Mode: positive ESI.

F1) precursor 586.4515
586.449 32% (C29H64NO10+ (precursor)), 571.426 7%, 570.426 13%, 569.425 53% (C29H61O10+ loss of NH3), 481.369 3%, 415.251 10% (C18H39O10+ loss of C11H25N),
309.188 10%, 288.260 4%, 287.257 9% (C17H35O3+), 265.178 3%, 243.233 6% (C15H31O2+), 222.138 3%,
221.139 7% (C10H21O5+), 199.205 6% (C13H27O+), 178.114 3%, 177.113 37% (C8H17O4+), 134.090 3%, 133.086 96% (C6H13O3+),
117.090 3%, 99.117 8% (C7H15+), 97.100 6% (C7H13+), 90.063 10%, 89.099 3%, 89.060 100% (C4H9O2+),
87.043 4%, 85.101 49% (C6H13+), 83.086 10% (C6H11+), 71.085 27% (C5H11+)
[M+NH4]+ of C29H60O10; a weak lead is CCCCCCCCCCCOCCOCCOCCOCCOCCOCCOCCOCCOCCO or something close to it. Class: Organooxygen compounds. RT = 1203 s.
Ranked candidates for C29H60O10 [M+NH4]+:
  CCCCCCCCCCCOCCOCCOCCOCCOCCOCCOCCOCCOCCO (59%)
  other (41%)

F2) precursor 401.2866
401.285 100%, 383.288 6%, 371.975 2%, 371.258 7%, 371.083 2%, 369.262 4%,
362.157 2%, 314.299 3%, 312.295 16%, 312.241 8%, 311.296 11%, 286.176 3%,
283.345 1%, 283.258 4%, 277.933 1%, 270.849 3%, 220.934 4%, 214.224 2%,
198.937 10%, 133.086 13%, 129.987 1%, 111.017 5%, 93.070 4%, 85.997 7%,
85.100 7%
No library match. No confident formula. Small ions: 133.086 C6H13O3+, 93.070 C7H9+. Commonly read as 133.086 (polyethylene glycol unit), though other structures fit. RT = 1198 s

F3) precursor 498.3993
498.396 11% (C25H56NO8+ (precursor)), 482.377 12%, 481.373 30% (C25H53O8+ loss of NH3), 327.201 14% (C14H31O8+ loss of C11H25N), 311.124 4%, 287.258 8%,
239.149 4% (C10H23O6+), 226.951 5%, 199.204 4%, 177.113 17% (C8H17O4+), 157.067 3%, 155.178 6% (C11H23+),
133.085 66% (C6H13O3+), 131.068 4%, 117.090 8%, 99.116 4% (C7H15+), 90.976 9%, 90.063 5%,
89.060 100% (C4H9O2+), 87.044 5% (C4H7O2+), 85.101 47% (C6H13+), 83.086 9% (C6H11+), 73.064 8% (C4H9O+), 71.086 40% (C5H11+)
[M+NH4]+ of C25H52O8; a weak lead is CCCCCCCCCCCOCCOCCOCCOCCOCCOCCOCCO or something close to it. Class: Organooxygen compounds. RT = 1201 s.
Ranked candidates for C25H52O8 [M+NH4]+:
  CCCCCCCCCCCOCCOCCOCCOCCOCCOCCOCCO (53%)
  other (47%)

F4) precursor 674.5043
674.503 100% (C33H72NO12+ (precursor)), 659.479 7%, 658.480 28%, 657.476 40% (C33H69O12+ loss of NH3), 503.307 5% (C22H47O12+ loss of C11H25N), 398.243 5%,
311.131 6% (C12H23O9+), 287.258 11% (C17H35O3+), 267.180 6% (C12H27O6+), 263.145 9%, 244.236 5%, 243.229 13%,
221.139 13% (C10H21O5+), 178.113 9%, 177.111 38% (C8H17O4+), 161.115 5%, 134.089 13%, 133.086 69% (C6H13O3+),
131.069 8% (C6H11O3+), 117.090 5% (C6H13O2+), 99.116 11% (C7H15+), 97.101 20% (C7H13+), 89.059 55% (C4H9O2+), 87.043 6% (C4H7O2+),
85.101 36% (C6H13+), 81.068 5%, 73.065 9% (C4H9O+), 71.086 25% (C5H11+)
[M+NH4]+ of C33H68O12; a weak lead is CCCCCCCCCCCOCCOCCOCCOCCOCCOCCOCCOCCOCCOCCOCCO or something close to it. Class: Organooxygen compounds. RT = 1206 s.
Ranked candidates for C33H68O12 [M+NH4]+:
  CCCCCCCCCCCOCCOCCOCCOCCOCCOCCOCCOCCOCCOCCOCCO (56%)
  other (44%)

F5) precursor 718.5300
718.529 100% (C35H76NO13+ (precursor)), 703.504 6%, 702.506 16%, 701.505 32% (C35H73O13+ loss of NH3), 657.476 4% (C33H69O12+ loss of C2H7NO), 547.335 7%,
485.289 4%, 447.100 4%, 309.189 4%, 287.256 10%, 267.179 4% (C12H27O6+), 243.227 6%,
226.950 3%, 223.151 4%, 221.138 6% (C10H21O5+), 219.122 3% (C10H19O5+), 179.126 3%, 177.111 30% (C8H17O4+),
175.095 5% (C8H15O4+), 158.962 4%, 133.086 50% (C6H13O3+), 99.116 9% (C7H15+), 91.074 4%, 89.061 36% (C4H9O2+),
85.101 27% (C6H13+), 83.084 5%, 73.062 5%, 71.086 14% (C5H11+)
[M+NH4]+ of C35H72O13; a weak lead is CCCCCCCCCCCOCCOCCOCCOCCOCCOCCOCCOCCOCCOCCOCCOCCO or something close to it. Class: Organooxygen compounds. RT = 1209 s.
Ranked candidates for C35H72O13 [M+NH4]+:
  CCCCCCCCCCCOCCOCCOCCOCCOCCOCCOCCOCCOCCOCCOCCOCCO (43%)
  other (57%)

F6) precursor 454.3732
440.160 4%, 438.341 3%, 437.346 13% (C23H49O7+ loss of NH3), 318.792 5%, 283.176 21% (C12H27O7+ loss of C11H25N), 274.800 3%,
268.863 4%, 252.877 6%, 239.150 7%, 184.887 4%, 177.112 34% (C8H17O4+), 155.181 8%,
153.160 4%, 134.088 3%, 133.086 77% (C6H13O3+), 117.089 6%, 111.115 3%, 99.117 8% (C7H15+),
90.063 6%, 89.060 100% (C4H9O2+), 86.104 5%, 85.101 57% (C6H13+), 83.085 8% (C6H11+), 73.064 5% (C4H9O+),
72.089 6%, 71.086 41% (C5H11+)
[M+NH4]+ of C23H48O7; a weak lead is CCCCCCCCCCCOCCOCCOCCOCCOCCOCCO or something close to it. Class: Organooxygen compounds. RT = 1203 s.
Ranked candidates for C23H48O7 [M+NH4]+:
  CCCCCCCCCCCOCCOCCOCCOCCOCCOCCO (64%)
  other (36%)

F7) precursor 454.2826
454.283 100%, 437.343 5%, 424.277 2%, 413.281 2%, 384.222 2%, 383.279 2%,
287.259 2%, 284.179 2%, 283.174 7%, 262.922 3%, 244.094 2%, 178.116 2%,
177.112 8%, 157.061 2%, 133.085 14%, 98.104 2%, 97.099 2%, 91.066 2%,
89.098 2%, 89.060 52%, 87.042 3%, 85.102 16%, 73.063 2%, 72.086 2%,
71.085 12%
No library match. No confident formula. Small ions: 89.060 C4H9O2+, 71.085 C5H11+. Commonly read as 89.060 (polyethylene glycol unit), though other structures fit. RT = 1198 s

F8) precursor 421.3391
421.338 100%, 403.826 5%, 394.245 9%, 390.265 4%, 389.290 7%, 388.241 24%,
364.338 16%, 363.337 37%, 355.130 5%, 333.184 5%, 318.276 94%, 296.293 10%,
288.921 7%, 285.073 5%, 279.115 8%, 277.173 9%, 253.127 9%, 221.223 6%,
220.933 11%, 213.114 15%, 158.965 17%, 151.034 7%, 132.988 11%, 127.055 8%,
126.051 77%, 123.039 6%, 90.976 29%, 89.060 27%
Ion formula probably C23H46N2NaO3+. A better scan would help confirm this. RT = 1201 s

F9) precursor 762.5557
762.556 100% (C37H80NO14+ (precursor)), 747.534 5%, 746.530 10%, 745.529 18% (C37H77O14+ loss of NH3), 695.335 3%, 694.437 3%,
591.358 3% (C26H55O14+ loss of C11H25N), 465.363 3%, 465.056 3%, 446.884 3%, 419.330 2% (C30H43O+), 398.245 3%,
310.199 3%, 287.256 4% (C17H35O3+), 265.166 3% (C15H23NO3+•), 243.229 5%, 221.138 4% (C10H21O5+), 177.113 12%,
175.095 3%, 159.098 2%, 155.178 3% (C11H23+), 133.085 20% (C6H13O3+), 99.116 8% (C7H15+), 97.101 4% (C7H13+),
89.060 32% (C4H9O2+), 85.101 5% (C6H13+), 83.084 2%, 71.085 8% (C5H11+)
[M+NH4]+ of C37H76O14; probably CCCCCCCCCCCOCCOCCOCCOCCOCCOCCOCCOCCOCCOCCOCCOCCOCCO or a near isomer. RT = 1209 s.
Ranked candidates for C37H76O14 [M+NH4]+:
  CCCCCCCCCCCOCCOCCOCCOCCOCCOCCOCCOCCOCCOCCOCCOCCOCCO (71%)
  other (29%)

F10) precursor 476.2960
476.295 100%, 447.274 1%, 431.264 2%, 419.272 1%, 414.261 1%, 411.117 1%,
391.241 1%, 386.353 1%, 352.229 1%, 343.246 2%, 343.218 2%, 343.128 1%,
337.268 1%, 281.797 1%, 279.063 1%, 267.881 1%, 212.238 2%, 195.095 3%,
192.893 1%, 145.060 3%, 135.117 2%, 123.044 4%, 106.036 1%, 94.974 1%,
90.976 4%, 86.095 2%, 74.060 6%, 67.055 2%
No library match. No confident formula. Small ions: 145.060 C5H9N2O3+, 135.117 C10H15+, 123.044 C7H7O2+, 74.060 C3H8NO+, 67.055 C5H7+. RT = 1198 s

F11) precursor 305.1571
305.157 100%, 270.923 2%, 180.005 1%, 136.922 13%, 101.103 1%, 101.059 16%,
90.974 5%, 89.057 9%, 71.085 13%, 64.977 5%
Ion formula probably C12H26NaO7+. This spectrum alone may not be enough to confirm it. RT = 1206 s

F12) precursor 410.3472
393.318 7%, 343.128 5%, 301.143 19%, 284.019 4%, 247.101 3%, 239.146 14%,
235.091 5%, 234.037 4%, 212.151 4%, 195.122 9% (C8H19O5+), 171.001 4%, 162.010 4%,
151.094 5%, 133.085 33%, 97.101 6% (C7H13+), 89.060 100%, 87.044 10% (C4H7O2+), 85.100 28%,
73.064 4%, 71.084 5%, 69.069 5% (C5H9+), 67.053 7%
[M+NH4]+ of C21H44O6; a weak lead is 2-[2-[2-[2-(2-undecoxyethoxy)ethoxy]ethoxy]ethoxy]ethanol, CCCCCCCCCCCOCCOCCOCCOCCOCCO or something close to it. Class: Organooxygen compounds. A better scan would help confirm this. RT = 1206 s.
Ranked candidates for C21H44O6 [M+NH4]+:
  2-[2-[2-[2-(2-undecoxyethoxy)ethoxy]ethoxy]ethoxy]ethanol, CCCCCCCCCCCOCCOCCOCCOCCOCCO (51%)
  CC(C)CCCCCCCCOCCOCCOCCOCCOCCO (5%)
  CCCCCCCC(C)CCOCCOCCOCCOCCOCCO (5%)
  CCC(C)CCCCCCCOCCOCCOCCOCCOCCO (4%)
  other (35%)

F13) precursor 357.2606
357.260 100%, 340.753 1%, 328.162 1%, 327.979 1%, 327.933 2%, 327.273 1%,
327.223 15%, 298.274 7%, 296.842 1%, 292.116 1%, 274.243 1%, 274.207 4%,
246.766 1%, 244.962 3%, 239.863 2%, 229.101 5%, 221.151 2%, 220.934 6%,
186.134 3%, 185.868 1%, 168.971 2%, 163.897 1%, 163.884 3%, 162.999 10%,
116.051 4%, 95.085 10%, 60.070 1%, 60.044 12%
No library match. No confident formula. Small ions: 95.085 C7H11+, 60.044 C2H6NO+. RT = 1195 s

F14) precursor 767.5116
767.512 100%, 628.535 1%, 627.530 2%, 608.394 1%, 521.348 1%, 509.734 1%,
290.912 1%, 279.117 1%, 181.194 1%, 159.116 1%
Ion formula probably C37H76NaO14+. Another ion of the same compound would help confirm this. RT = 1208 s

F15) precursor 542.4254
542.422 11% (C27H60NO9+ (precursor)), 526.403 16%, 525.400 36% (C27H57O9+ loss of NH3), 481.370 4% (C25H53O8+ loss of C2H7NO), 465.273 4%, 371.226 14% (C16H35O9+ loss of C11H25N),
288.264 4%, 287.257 6% (C17H35O3+), 283.175 5% (C12H27O7+), 243.232 5% (C15H31O2+), 221.135 11%, 179.125 4%,
177.112 13% (C8H17O4+), 135.099 4%, 134.089 4%, 133.086 46% (C6H13O3+), 131.069 6% (C6H11O3+), 117.089 5%,
104.106 3%, 103.073 5%, 99.116 11% (C7H15+), 97.101 9% (C7H13+), 89.060 100% (C4H9O2+), 87.043 6%,
86.103 7%, 85.101 34% (C6H13+), 82.943 3%, 71.086 29% (C5H11+)
[M+NH4]+ of C27H56O9; a weak lead is CCCCCCCCCCCOCCOCCOCCOCCOCCOCCOCCOCCO or something close to it. Class: Organooxygen compounds. RT = 1201 s.
Ranked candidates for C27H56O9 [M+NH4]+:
  CCCCCCCCCCCOCCOCCOCCOCCOCCOCCOCCOCCO (56%)
  other (44%)

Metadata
Sample origin: Homo sapiens
Mass spectrometer: 6540 Q-TOF LC/MS
Preparation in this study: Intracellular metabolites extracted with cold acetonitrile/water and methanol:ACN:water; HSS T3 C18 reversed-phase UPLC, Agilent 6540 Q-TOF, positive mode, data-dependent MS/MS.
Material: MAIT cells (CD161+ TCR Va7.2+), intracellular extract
Treatment: unstimulated control
Time: 16 h
Title: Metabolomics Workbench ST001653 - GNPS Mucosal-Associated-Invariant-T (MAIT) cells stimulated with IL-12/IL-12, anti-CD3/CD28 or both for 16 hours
